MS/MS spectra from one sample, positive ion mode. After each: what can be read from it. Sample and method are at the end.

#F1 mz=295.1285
84.0428 <0.07>; 93.0704 <0.07> C7H9+; 102.0529 <0.07>; 103.0555 <0.20>; 104.0548 <0.08>; 107.0489 <0.07> C7H7O+; 110.0688 <0.07>; 120.0812 <1.00> C8H10N+; 121.0830 <0.10>; 128.0493 <0.06> C9H6N+; 129.1018 <0.07> C6H13N2O+; 136.0484 <0.08>; 137.0698 <0.06> C7H9N2O+; 158.0583 <0.08>; 158.1013 <0.06>; 159.0356 <0.06>; 166.0878 <0.10>; 170.0497 <0.06>; 186.0902 <0.18> C12H12NO+; 189.0192 <0.06>; 232.0961 <0.10> C13H14NO3+ (CH5NO2 lost); 278.1022 <0.08> C14H16NO5+ (NH3 lost)
Result: [M+H]+ of C14H18N2O5; best candidate, uncertain: Glutamylphenylalanine, NC(CCC(=O)NC(Cc1ccccc1)C(=O)O)C(=O)O. Likely class: Carboxylic acids and derivatives. Retention time: 1.3 min.
Candidates for C14H18N2O5 [M+H]+, with the chance of each: Glutamylphenylalanine, NC(CCC(=O)NC(Cc1ccccc1)C(=O)O)C(=O)O 0.58; something else 0.42

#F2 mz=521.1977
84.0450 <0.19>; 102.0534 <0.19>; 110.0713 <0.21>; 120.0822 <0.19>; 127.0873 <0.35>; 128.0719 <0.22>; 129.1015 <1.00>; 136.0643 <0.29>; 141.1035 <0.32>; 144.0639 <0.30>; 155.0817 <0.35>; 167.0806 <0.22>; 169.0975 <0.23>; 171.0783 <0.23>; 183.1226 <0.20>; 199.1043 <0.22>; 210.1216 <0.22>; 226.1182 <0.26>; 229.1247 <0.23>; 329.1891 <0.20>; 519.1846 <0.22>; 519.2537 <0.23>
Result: Low-mass fragments fit 127.0873 C6H11N2O+, 84.0450 C4H6NO+. Often a marker: 84.0450 (glutamate or glutamine fragment); isomers are possible. No formula scored well. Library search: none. Retention time: 2.3 min.

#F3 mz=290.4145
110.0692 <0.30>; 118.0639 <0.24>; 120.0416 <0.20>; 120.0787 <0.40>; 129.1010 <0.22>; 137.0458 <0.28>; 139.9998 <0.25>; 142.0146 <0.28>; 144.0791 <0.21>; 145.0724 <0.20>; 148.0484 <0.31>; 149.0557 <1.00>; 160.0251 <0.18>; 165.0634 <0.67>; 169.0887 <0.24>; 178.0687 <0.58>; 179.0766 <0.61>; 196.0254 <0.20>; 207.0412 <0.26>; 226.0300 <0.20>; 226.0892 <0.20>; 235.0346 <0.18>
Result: No formula scored well. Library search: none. Retention time: 2.4 min.

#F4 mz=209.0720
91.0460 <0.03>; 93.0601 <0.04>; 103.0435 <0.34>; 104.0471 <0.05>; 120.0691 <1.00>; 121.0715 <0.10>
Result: Formula candidates: C10H10FN2O2+ (56% of fragment height). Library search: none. Retention time: 2.5 min.

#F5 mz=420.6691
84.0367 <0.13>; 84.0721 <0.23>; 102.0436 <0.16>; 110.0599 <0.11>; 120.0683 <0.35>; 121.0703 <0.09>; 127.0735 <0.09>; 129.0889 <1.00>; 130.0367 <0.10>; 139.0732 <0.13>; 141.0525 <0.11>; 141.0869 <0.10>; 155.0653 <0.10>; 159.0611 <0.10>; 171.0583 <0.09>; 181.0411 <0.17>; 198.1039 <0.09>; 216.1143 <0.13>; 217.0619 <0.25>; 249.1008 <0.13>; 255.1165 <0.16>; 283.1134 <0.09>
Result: No formula scored well. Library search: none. Retention time: 2.6 min.

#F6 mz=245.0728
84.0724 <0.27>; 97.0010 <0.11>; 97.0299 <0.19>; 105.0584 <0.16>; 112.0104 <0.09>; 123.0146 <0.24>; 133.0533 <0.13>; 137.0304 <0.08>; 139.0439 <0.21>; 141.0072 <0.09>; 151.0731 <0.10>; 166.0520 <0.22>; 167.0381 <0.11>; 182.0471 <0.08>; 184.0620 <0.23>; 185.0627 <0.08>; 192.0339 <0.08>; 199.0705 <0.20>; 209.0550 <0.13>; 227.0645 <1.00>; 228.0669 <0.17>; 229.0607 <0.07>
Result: Formula candidates: C13H13N2OS+ (42% of fragment height). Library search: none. Retention time: 2.6 min.

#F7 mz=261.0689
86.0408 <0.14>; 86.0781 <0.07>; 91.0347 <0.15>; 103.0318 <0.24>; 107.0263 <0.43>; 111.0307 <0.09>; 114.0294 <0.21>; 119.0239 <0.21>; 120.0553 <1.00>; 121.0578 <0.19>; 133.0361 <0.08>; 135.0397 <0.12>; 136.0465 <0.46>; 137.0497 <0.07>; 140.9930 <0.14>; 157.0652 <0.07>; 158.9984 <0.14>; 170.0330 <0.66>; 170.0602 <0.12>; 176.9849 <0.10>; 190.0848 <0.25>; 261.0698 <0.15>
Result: No formula scored well. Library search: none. Retention time: 2.7 min.

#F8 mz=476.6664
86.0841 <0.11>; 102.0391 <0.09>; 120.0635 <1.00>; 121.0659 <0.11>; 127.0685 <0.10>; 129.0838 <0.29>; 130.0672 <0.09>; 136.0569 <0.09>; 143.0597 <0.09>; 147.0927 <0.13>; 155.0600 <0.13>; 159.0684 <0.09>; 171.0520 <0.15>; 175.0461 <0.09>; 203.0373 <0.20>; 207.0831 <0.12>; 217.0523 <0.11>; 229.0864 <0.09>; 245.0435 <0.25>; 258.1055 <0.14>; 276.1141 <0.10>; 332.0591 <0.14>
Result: Low-mass fragments fit 143.0597 C9H7N2+. No formula scored well. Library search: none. Retention time: 2.7 min.

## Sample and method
Listed for the study as a whole: Staphylococcus aureus, Staphylococcus haemolyticus, Acinetobacter pittii, Pantoea conspicua
MS platform: maXis
Study design: Bacterial isolates from the International Space Station were extracted with 50% methanol and profiled by C18 LC-MS/MS in positive mode. The study pairs metabolomic data with metagenomes of each isolate. Runs include isolate samples, solvent and resuspension buffer blanks.
Extract: 50% methanol
Method: C18 reversed phase, positive mode, maXis Impact
Material: bacterial isolate extract
Dataset: Metabolome vs Metagenome Project
Tags: Bacteria, ISS
Accession: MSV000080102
